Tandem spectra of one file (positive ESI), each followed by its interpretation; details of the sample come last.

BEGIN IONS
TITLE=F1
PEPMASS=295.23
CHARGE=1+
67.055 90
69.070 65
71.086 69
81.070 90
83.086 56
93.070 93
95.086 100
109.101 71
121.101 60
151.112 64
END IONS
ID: Small ions: 95.086 C7H11+, 93.070 C7H9+, 83.086 C6H11+, 81.070 C6H9+, 71.086 C5H11+, 69.070 C5H9+, 67.055 C5H7+. Observed at 5.3 min.

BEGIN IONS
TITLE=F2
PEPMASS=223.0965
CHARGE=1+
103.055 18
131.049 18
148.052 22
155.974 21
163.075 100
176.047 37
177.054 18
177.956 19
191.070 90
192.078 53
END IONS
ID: Small ions: 103.055 C8H7+. Observed at 5.1 min.

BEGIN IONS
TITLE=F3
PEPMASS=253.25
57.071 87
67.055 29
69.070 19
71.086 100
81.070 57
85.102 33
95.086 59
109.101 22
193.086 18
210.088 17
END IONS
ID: No annotation. Observed at 5.2 min.

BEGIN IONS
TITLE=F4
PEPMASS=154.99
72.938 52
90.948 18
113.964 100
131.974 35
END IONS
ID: Reads as inorganic or metal-containing ion. Observed at 5.1 min.

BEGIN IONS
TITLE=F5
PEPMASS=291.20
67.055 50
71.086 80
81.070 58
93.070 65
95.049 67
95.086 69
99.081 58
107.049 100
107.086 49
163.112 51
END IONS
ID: Small ions: 81.070 C6H9+, 71.086 C5H11+, 67.055 C5H7+. Observed at 5.1 min.

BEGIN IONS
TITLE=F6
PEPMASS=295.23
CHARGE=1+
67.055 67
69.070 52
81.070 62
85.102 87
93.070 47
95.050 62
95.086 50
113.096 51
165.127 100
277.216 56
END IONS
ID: Small ions: 95.086 C7H11+, 95.050 C6H7O+, 93.070 C7H9+, 85.102 C6H13+, 81.070 C6H9+, 69.070 C5H9+, 67.055 C5H7+. Observed at 5.3 min.

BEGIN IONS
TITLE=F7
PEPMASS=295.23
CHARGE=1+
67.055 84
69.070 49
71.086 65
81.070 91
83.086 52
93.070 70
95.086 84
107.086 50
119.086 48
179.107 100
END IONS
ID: Small ions: 95.086 C7H11+, 93.070 C7H9+, 83.086 C6H11+, 81.070 C6H9+, 71.086 C5H11+, 69.070 C5H9+, 67.055 C5H7+. Observed at 5.2 min.

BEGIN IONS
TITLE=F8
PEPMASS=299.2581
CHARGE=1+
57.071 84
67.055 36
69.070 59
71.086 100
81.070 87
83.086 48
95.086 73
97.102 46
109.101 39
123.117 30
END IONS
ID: Small ions: 123.117 C9H15+, 109.101 C8H13+, 97.102 C7H13+, 95.086 C7H11+, 83.086 C6H11+, 81.070 C6H9+, 71.086 C5H11+, 69.070 C5H9+, 67.055 C5H7+, 57.071 C4H9+. Observed at 5.4 min.

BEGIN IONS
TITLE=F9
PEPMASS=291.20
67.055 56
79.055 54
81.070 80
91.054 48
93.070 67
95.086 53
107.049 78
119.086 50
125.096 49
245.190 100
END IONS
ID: Small ions: 91.054 C7H7+, 81.070 C6H9+, 79.055 C6H7+, 67.055 C5H7+. Observed at 5.3 min.

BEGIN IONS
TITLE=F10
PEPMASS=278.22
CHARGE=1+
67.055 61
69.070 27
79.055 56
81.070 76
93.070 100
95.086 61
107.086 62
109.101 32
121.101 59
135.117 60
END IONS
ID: Best ion formula, uncertain: C18H29O2+. What was isolated is the M+1 isotope of that ion. Observed at 5.4 min.

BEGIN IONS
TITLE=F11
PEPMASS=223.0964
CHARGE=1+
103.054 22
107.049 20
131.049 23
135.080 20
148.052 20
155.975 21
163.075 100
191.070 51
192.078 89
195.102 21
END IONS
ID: Small ions: 103.054 C8H7+. Observed at 5.3 min.

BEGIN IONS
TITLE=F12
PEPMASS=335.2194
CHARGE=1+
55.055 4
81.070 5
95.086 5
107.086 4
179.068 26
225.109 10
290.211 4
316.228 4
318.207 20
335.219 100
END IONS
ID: Small ions: 107.086 C8H11+, 95.086 C7H11+, 81.070 C6H9+, 55.055 C4H7+. Observed at 5.1 min.

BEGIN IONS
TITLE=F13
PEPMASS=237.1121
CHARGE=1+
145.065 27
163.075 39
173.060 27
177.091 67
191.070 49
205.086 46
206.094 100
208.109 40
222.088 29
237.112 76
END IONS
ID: Unassigned. Observed at 5.1 min.

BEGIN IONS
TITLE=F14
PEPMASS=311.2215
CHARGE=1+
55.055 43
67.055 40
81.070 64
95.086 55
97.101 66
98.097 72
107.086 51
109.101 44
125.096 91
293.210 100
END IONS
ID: Small ions: 109.101 C8H13+, 107.086 C8H11+, 98.097 C6H12N+, 97.101 C7H13+, 95.086 C7H11+, 81.070 C6H9+, 67.055 C5H7+, 55.055 C4H7+. Observed at 5.3 min.

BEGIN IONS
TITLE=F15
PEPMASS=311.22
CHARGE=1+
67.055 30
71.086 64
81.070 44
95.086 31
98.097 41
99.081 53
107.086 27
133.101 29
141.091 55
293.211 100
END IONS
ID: Small ions: 133.101 C10H13+, 107.086 C8H11+, 99.081 C6H11O+, 98.097 C6H12N+, 95.086 C7H11+, 81.070 C6H9+, 71.086 C5H11+, 67.055 C5H7+. Observed at 5.2 min.

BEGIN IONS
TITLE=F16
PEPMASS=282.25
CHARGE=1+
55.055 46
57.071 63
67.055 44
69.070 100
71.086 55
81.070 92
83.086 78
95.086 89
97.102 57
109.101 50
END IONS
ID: Small ions: 81.070 C6H9+, 71.086 C5H11+, 69.070 C5H9+, 67.055 C5H7+, 57.071 C4H9+, 55.055 C4H7+. Observed at 5.2 min.

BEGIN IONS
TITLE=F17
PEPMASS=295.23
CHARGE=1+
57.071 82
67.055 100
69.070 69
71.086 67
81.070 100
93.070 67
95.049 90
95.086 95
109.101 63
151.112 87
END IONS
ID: Small ions: 95.086 C7H11+, 95.049 C6H7O+, 93.070 C7H9+, 81.070 C6H9+, 71.086 C5H11+, 69.070 C5H9+, 67.055 C5H7+, 57.071 C4H9+. Observed at 5.4 min.

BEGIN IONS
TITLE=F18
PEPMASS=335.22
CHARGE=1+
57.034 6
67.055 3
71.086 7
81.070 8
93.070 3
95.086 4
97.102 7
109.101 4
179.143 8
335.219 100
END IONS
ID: Small ions: 109.101 C8H13+, 97.102 C7H13+, 95.086 C7H11+, 93.070 C7H9+, 81.070 C6H9+, 71.086 C5H11+, 67.055 C5H7+, 57.034 C3H5O+. Observed at 5.4 min.

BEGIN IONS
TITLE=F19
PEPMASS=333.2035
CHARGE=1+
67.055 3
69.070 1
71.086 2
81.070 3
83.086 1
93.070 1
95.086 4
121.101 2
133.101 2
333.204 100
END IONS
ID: Small ions: 133.101 C10H13+, 121.101 C9H13+, 95.086 C7H11+, 93.070 C7H9+, 83.086 C6H11+, 81.070 C6H9+, 71.086 C5H11+, 69.070 C5H9+, 67.055 C5H7+. Observed at 5.2 min.

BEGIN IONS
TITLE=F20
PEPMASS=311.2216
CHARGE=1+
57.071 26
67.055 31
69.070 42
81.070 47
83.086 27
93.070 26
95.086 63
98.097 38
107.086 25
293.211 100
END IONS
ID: Small ions: 107.086 C8H11+, 98.097 C6H12N+, 95.086 C7H11+, 93.070 C7H9+, 83.086 C6H11+, 81.070 C6H9+, 69.070 C5H9+, 67.055 C5H7+, 57.071 C4H9+. Observed at 5.3 min.

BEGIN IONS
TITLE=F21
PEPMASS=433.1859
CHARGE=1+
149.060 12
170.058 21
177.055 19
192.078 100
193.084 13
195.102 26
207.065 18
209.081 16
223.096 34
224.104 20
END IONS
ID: Unassigned. Observed at 5.3 min.

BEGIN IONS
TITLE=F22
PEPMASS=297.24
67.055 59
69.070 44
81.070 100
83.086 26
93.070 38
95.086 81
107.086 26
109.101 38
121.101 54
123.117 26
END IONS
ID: Small ions: 95.086 C7H11+, 93.070 C7H9+, 83.086 C6H11+, 81.070 C6H9+, 69.070 C5H9+, 67.055 C5H7+. Observed at 5.4 min.

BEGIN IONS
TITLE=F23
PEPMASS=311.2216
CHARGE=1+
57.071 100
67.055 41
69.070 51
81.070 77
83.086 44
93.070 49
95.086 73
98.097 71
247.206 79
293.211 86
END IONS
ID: Small ions: 98.097 C6H12N+, 95.086 C7H11+, 93.070 C7H9+, 83.086 C6H11+, 81.070 C6H9+, 69.070 C5H9+, 67.055 C5H7+, 57.071 C4H9+. Observed at 5.4 min.

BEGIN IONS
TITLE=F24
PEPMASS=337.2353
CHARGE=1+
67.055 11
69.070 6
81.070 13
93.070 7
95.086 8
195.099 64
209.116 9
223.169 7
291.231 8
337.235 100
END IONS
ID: Small ions: 95.086 C7H11+, 93.070 C7H9+, 81.070 C6H9+, 69.070 C5H9+, 67.055 C5H7+. Observed at 5.3 min.

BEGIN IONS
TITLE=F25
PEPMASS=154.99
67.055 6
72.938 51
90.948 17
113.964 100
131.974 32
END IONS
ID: Reads as inorganic or metal-containing ion. Observed at 5.3 min.

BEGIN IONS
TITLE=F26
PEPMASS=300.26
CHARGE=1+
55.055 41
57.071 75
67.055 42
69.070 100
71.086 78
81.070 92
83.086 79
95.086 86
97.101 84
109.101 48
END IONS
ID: Best ion formula, uncertain: C18H35O3+. What was isolated is the M+1 isotope of that ion. Observed at 5.2 min.

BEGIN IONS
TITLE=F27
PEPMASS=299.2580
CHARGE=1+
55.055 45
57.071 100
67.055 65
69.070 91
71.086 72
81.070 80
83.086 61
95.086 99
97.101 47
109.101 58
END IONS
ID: Small ions: 109.101 C8H13+, 97.101 C7H13+, 95.086 C7H11+, 83.086 C6H11+, 81.070 C6H9+, 71.086 C5H11+, 69.070 C5H9+, 67.055 C5H7+, 57.071 C4H9+, 55.055 C4H7+. Observed at 5.3 min.

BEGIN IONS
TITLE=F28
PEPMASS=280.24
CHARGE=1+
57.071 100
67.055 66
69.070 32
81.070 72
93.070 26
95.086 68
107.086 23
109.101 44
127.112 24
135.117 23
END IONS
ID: Small ions: 135.117 C10H15+, 109.101 C8H13+, 107.086 C8H11+, 95.086 C7H11+, 93.070 C7H9+, 81.070 C6H9+, 69.070 C5H9+, 67.055 C5H7+, 57.071 C4H9+. Observed at 5.3 min.

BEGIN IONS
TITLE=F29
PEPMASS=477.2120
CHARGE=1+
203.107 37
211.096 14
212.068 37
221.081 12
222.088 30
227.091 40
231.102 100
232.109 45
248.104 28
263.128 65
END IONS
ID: Unknown. Observed at 5.3 min.

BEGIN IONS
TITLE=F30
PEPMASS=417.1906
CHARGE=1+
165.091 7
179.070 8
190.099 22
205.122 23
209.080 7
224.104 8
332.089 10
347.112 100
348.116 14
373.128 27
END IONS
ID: Not annotated. Observed at 5.4 min.

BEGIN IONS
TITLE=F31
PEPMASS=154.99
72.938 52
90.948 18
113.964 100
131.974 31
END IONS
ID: Reads as inorganic or metal-containing ion. Observed at 5.2 min.

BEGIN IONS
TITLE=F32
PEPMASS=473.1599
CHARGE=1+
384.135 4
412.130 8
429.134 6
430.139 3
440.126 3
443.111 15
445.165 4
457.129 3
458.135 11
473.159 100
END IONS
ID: Unknown. Observed at 5.4 min.

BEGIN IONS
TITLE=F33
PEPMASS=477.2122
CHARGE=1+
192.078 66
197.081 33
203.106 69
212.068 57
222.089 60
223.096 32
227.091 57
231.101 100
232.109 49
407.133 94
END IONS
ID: No confident match or formula. Observed at 5.3 min.

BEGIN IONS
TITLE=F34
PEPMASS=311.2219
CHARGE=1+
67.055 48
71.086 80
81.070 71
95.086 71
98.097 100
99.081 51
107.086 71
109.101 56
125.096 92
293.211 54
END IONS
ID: Small ions: 109.101 C8H13+, 107.086 C8H11+, 99.081 C6H11O+, 98.097 C6H12N+, 95.086 C7H11+, 81.070 C6H9+, 71.086 C5H11+, 67.055 C5H7+. Observed at 5.2 min.

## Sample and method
Species: Euphorbiaceae
Acquired on: Q-Exactive Plus
Preparation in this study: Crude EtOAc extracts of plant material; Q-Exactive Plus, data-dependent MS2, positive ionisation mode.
Method: Q-Exactive Plus, ddMS2, positive mode
Material: plant crude extract
Setting: New Caledonia
Extract: ethyl acetate
Title: New Caledonian Euphorbiaceae part1
Accession: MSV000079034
